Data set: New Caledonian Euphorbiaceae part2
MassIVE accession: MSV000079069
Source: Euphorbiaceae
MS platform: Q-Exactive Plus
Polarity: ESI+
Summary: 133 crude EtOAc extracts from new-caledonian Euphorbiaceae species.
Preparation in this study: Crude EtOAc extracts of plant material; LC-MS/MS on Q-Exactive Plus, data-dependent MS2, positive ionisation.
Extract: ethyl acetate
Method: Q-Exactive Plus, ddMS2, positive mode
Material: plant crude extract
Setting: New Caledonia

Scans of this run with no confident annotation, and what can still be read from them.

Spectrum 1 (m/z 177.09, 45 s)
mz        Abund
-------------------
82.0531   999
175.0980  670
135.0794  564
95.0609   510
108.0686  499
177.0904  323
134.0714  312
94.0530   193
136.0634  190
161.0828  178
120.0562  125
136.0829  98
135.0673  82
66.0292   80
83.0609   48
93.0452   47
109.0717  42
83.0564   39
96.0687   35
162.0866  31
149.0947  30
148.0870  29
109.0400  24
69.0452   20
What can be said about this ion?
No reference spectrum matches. No formula scored well. Small ions: 134.0714 C7H8N3+, 120.0562 C6H6N3+.

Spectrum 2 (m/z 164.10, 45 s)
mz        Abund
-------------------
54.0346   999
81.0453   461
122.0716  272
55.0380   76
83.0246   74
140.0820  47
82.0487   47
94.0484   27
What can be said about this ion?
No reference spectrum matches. No formula scored well.

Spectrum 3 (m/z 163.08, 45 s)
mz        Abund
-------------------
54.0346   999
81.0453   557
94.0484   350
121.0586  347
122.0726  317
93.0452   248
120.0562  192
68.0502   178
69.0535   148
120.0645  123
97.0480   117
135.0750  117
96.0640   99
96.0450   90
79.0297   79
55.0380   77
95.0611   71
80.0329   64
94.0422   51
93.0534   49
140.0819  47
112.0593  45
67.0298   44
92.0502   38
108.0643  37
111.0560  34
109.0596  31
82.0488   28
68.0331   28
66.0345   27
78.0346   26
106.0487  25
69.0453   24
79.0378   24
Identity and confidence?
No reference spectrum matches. No formula scored well.

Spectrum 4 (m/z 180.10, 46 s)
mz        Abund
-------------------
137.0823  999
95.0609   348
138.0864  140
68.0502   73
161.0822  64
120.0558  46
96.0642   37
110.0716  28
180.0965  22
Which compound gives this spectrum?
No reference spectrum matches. No formula scored well. Small ions: 137.0823 C6H9N4+, 68.0502 C4H6N+.

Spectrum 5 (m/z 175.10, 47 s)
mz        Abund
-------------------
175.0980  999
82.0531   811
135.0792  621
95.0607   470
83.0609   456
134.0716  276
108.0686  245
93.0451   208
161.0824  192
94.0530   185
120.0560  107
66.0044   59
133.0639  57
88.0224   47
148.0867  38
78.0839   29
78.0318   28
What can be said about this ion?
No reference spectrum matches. No formula scored well. Small ions: 161.0824 C8H9N4+, 134.0716 C7H8N3+, 120.0560 C6H6N3+, 95.0607 C5H7N2+, 93.0451 C5H5N2+, 83.0609 C4H7N2+.

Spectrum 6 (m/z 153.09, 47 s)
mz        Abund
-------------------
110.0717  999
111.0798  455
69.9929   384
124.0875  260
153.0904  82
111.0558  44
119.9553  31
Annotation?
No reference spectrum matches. No formula scored well. Small ions: 124.0875 C6H10N3+, 110.0717 C5H8N3+.

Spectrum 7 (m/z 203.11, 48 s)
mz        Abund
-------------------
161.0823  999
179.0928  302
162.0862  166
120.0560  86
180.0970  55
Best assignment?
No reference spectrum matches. No formula scored well.

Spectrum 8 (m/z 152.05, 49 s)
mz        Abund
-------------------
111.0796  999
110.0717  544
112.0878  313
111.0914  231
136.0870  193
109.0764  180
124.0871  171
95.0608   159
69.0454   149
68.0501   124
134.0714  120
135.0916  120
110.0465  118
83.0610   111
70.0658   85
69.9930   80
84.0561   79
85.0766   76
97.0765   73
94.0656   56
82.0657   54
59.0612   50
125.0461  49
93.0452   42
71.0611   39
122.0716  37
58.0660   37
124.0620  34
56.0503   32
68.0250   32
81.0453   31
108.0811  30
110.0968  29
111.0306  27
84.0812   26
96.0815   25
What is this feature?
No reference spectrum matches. No formula scored well.
